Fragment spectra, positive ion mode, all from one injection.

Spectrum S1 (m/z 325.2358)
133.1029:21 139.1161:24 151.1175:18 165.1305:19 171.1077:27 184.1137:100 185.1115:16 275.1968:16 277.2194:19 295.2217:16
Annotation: Best ion formula, uncertain: C19H33O4+. This ion alone may not settle the call. Much of the strong signal is not assigned to this ion. RT = 392 s

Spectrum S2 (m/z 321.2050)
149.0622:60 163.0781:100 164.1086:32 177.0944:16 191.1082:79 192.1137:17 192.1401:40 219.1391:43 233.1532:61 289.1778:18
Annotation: C19H29O4+; most likely C19H28O4 as [M+H]+. No structure assigned. Much of the strong signal is not assigned to this ion. RT = 394 s

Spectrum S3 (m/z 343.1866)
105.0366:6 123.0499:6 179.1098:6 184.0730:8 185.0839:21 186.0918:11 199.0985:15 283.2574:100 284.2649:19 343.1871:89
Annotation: Best ion formula, uncertain: C19H28NaO4+. This ion alone may not settle the call. Much of the strong signal is not assigned to this ion. RT = 394 s

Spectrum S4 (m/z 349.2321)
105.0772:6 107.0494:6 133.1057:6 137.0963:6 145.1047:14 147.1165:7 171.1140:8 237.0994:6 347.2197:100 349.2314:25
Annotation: Best ion formula, uncertain: C19H34NaO4+. This ion alone may not settle the call. RT = 395 s

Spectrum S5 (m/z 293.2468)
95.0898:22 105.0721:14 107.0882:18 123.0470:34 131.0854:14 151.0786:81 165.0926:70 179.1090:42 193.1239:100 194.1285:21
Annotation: C19H33O2+; most likely C19H32O2 as [M+H]+. No structure assigned. Much of the strong signal is not assigned to this ion. RT = 401 s

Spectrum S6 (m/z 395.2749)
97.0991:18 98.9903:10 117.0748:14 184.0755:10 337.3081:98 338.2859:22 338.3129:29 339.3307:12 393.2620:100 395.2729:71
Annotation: No confident match or formula. RT = 405 s

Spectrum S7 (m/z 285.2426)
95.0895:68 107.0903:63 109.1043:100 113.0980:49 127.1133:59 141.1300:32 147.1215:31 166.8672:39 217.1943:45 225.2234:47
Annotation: Best ion formula, uncertain: C17H33O3+. This scan alone may not settle the call. Much of the strong signal is not assigned to this ion. RT = 415 s

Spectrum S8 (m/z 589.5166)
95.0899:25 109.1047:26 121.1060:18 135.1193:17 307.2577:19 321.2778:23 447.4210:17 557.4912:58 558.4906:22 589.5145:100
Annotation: Best ion formula, uncertain: C38H69O4+. This scan alone may not settle the call. RT = 422 s

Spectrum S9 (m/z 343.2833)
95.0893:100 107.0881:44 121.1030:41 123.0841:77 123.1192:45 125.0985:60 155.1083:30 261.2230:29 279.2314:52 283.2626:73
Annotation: The ion is C20H39O4+. Much of the strong signal is not assigned to this ion. RT = 427 s

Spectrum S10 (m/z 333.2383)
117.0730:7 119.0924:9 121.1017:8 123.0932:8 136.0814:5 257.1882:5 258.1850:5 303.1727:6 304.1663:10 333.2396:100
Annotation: The ion is C19H34NaO3+. This ion alone may not settle the call. RT = 432 s

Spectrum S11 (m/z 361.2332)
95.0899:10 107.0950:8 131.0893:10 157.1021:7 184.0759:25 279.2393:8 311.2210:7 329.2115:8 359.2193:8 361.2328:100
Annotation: No annotation. RT = 438 s

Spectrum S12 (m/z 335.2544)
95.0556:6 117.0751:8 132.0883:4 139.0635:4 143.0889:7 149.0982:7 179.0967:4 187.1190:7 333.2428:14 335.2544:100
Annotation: Unassigned. RT = 445 s

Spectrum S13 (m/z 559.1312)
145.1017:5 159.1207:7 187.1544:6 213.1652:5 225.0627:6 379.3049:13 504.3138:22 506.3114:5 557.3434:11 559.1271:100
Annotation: Fragments with one fitting formula: 145.1017 C11H13+. RT = 457 s

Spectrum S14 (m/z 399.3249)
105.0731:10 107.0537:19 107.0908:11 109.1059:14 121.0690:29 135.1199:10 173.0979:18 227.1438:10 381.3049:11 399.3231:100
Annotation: Best ion formula, uncertain: C27H43O2+. Much of the strong signal is not assigned to this ion. RT = 467 s

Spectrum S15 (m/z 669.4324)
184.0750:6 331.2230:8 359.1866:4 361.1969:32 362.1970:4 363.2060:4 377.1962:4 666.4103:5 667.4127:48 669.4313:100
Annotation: Best ion formula, uncertain: C40H61O8+. This ion alone may not settle the call. RT = 469 s

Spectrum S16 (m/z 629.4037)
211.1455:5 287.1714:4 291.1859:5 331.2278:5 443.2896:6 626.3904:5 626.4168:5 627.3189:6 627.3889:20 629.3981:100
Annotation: Best ion formula, uncertain: C35H58NaO8+. This scan alone may not settle the call. RT = 477 s

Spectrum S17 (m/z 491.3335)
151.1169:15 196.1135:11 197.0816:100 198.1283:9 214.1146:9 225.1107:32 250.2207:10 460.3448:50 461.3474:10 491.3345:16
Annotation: Unknown. RT = 484 s

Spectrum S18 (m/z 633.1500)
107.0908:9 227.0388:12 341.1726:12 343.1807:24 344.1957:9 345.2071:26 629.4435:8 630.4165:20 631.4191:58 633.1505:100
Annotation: Likely siloxane background ion. This scan alone may not settle the call. RT = 488 s

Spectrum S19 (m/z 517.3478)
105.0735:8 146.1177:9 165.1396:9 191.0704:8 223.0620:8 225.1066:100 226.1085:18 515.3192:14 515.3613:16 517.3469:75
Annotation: Fragments with one fitting formula: 165.1396 C10H17N2+. RT = 490 s

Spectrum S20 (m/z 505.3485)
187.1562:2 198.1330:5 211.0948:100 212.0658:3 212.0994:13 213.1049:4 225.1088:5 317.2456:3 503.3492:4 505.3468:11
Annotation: Best ion formula, uncertain: C28H50NaO6+. This ion alone may not settle the call. RT = 493 s.
Fragment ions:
- 225.1088 C10H18NaO4+
- 505.3468 C28H50NaO6+ (precursor)

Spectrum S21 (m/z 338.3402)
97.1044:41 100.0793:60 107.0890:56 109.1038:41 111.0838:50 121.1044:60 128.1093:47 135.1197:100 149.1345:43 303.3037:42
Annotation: The ion is C22H44NO+. This scan alone may not settle the call. Much of the strong signal is not assigned to this ion. RT = 496 s

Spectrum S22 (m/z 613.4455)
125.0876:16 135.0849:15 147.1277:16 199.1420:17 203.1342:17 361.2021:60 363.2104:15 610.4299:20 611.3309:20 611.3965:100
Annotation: Best ion formula, uncertain: C36H62NaO6+. This ion alone may not settle the call. Much of the strong signal is not assigned to this ion. RT = 498 s

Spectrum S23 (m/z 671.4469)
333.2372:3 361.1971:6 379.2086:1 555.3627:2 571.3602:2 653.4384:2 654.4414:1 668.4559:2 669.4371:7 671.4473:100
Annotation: Candidate ion formulas, none certain: C35H63N2O10+, score 0.19. Precursor loses H2O to 653.4384. RT = 507 s

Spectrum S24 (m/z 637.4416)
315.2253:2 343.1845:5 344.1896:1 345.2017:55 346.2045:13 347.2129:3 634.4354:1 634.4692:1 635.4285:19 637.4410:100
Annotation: Candidate ion formulas, none certain: C33H66O9P+, score 0.24. RT = 507 s

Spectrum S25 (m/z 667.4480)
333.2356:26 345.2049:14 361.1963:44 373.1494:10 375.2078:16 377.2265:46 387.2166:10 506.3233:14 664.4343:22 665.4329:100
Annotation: Best ion formula, uncertain: C39H64NaO7+. This ion alone may not settle the call. RT = 510 s

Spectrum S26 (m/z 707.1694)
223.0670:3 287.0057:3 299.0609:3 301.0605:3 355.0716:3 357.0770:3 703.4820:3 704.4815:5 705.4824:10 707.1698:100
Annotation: Likely siloxane background ion. This scan alone may not settle the call. RT = 512 s

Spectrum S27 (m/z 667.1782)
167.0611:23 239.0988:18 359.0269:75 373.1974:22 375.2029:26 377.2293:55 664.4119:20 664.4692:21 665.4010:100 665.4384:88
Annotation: Likely siloxane background ion. This scan alone may not settle the call. RT = 513 s

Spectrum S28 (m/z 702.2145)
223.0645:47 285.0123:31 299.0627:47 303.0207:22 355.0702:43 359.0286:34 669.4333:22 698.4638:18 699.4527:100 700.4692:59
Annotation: Likely siloxane background ion. This scan alone may not settle the call. RT = 513 s

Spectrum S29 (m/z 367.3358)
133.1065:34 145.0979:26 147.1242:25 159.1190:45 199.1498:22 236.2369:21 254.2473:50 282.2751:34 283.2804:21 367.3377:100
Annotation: Best ion formula, uncertain: C27H43+. RT = 517 s

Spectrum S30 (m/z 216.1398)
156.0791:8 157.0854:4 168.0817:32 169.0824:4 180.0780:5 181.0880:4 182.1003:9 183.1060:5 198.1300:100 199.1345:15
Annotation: C14H18NO+; most likely C14H17NO as [M+H]+. No structure assigned. RT = 518 s

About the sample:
Source given for the study: animalia
Instrument: maXis
Preparation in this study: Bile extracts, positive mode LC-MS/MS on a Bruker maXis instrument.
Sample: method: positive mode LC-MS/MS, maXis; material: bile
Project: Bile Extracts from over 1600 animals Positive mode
